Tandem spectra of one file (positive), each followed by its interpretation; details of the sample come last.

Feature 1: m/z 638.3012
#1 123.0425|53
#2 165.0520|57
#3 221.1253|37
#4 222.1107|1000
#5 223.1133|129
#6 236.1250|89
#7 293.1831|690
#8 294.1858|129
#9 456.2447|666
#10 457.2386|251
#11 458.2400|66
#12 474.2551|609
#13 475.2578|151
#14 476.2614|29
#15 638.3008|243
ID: Ion formula probably C34H44N3O9+. This scan alone may not settle the call. Confidence 0.68. Elutes at 318 s.
Fragment ions: 222.1107 C12H16NO3+ | 638.3008 C34H44N3O9+ (precursor)
Candidates for C34H43N3O9 [M+H]+, with the chance of each: O=C(CCc1ccc(O)c(O)c1)NCCCCN(CCCNC(=O)CCc1ccc(O)c(O)c1)C(=O)CCc1ccc(O)c(O)c1, p=36% | something else, p=64%

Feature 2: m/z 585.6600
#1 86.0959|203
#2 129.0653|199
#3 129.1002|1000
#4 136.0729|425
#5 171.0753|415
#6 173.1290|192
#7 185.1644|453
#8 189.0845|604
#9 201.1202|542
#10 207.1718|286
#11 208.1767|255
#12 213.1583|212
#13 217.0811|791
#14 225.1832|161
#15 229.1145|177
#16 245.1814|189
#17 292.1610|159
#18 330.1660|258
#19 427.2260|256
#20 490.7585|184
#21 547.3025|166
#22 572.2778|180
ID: Small ions: 86.0959 C5H12N+. Elutes at 320 s.

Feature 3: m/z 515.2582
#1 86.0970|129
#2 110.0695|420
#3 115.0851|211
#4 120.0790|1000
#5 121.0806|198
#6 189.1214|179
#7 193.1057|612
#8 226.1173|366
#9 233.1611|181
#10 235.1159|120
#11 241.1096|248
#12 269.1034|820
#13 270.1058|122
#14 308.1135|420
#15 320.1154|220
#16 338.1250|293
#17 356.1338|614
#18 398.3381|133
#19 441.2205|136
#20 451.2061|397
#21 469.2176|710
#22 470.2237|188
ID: Precursor loses C2H6O to 469.2176. Small ions: 115.0851 C5H11N2O+, 86.0970 C5H12N+. Elutes at 322 s.

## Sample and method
Source: Solanum tuberosum
MS platform: maXis Impact
Strain: All Blue
Treatment: Steamed
Method: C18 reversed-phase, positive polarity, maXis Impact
Flesh color: Purple
Material: potato tuber
Data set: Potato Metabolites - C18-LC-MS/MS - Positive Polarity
